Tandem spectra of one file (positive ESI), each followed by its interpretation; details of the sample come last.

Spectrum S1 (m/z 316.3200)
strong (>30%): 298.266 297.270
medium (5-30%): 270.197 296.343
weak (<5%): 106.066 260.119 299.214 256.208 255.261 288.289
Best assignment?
Tentative composition C19H42NO2+. Much of the strong signal is not assigned to this ion. Retention 1438 s.

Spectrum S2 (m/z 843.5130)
strong (>30%): 339.289 [C21H39O3+] 120.966 385.273 [C25H37O3+] 407.256
medium (5-30%): 505.233 195.003 [C3H9NaO6P+] 184.073 95.086 [C7H11+] 93.070 [C7H9+] 459.249
What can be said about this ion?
Tentative composition C46H77NaO10P+. Retention 1426 s.

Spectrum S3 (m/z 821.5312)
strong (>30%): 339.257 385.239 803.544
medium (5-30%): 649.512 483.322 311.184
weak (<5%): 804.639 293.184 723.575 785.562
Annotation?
Tentative composition C46H78O10P+. A better scan would help confirm this. Much of the strong signal is not assigned to this ion. Retention 1426 s.

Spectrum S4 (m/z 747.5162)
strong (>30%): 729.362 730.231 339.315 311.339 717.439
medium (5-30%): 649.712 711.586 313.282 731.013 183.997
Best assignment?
Tentative composition C40H76O10P+. This ion alone may not settle the call. Much of the strong signal is not assigned to this ion. Retention 1436 s.

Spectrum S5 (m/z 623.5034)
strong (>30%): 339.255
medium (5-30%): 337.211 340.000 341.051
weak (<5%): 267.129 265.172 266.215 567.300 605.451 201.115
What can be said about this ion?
Composition C41H67O4+; not identified further. A better scan would help confirm this. Retention 1410 s.

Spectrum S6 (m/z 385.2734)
strong (>30%): 315.229 93.070 [C7H9+] 341.211 [C22H29O3+ (loss of C3H8)] 119.086 [C9H11+] 91.054 [C7H7+] 131.085 [C10H11+] 105.070 [C8H9+] 95.086 [C7H11+] 107.086 [C8H11+] 133.101 [C10H13+]
Identity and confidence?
Composition C25H37O3+; not identified further. Retention 1421 s.

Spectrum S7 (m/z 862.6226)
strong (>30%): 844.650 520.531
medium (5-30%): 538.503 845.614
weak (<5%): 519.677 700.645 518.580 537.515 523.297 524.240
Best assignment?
Tentative composition C46H88NO13+. A better scan would help confirm this. Much of the strong signal is not assigned to this ion. Retention 1423 s.

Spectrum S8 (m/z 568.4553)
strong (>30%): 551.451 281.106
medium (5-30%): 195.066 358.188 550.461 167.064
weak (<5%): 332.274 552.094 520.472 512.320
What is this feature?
Tentative composition C33H62NO6+. A better scan would help confirm this. Retention 1439 s.

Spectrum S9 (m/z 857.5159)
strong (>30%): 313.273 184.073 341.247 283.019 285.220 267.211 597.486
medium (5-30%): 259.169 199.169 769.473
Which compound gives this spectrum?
Unassigned. Retention 1405 s.

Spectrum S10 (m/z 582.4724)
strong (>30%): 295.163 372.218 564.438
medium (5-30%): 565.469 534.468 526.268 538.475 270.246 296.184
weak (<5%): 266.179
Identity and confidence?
Tentative composition C34H64NO6+. A better scan would help confirm this. Retention 1412 s.

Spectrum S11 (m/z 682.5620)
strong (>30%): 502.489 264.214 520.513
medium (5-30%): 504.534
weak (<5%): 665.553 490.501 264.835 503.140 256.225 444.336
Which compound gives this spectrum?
Tentative composition C40H76NO7+. A better scan would help confirm this. Much of the strong signal is not assigned to this ion. Retention 1438 s.

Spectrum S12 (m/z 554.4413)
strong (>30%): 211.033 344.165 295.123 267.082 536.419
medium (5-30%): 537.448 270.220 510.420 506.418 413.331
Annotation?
Tentative composition C32H60NO6+. A better scan would help confirm this. Retention 1435 s.

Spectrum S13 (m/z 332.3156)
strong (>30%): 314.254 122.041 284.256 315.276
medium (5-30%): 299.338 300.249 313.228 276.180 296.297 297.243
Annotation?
Tentative composition C19H42NO3+. A better scan would help confirm this. Much of the strong signal is not assigned to this ion. Retention 1397 s.

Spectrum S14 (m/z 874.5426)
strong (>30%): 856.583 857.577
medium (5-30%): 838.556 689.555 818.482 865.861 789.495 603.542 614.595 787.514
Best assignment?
Tentative composition C45H81NO13P+. This ion alone may not settle the call. Retention 1402 s.

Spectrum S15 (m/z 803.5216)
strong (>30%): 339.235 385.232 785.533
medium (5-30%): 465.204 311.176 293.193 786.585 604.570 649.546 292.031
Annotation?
Tentative composition C46H76O9P+. A better scan would help confirm this. Retention 1433 s.

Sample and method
Species: Homo sapiens
MS platform: LTQ Orbitrap Velos
Preparation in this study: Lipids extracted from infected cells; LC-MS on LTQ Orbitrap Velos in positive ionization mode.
Treatment: icSARS-CoV delta ORF6 mutant infection
Strain: 2B4
Dose: MOI 5
Method: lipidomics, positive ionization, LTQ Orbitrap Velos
Time: 48 h post-infection
Material: cells
Study: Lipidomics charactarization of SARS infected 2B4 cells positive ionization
Keywords: proteomics
MassIVE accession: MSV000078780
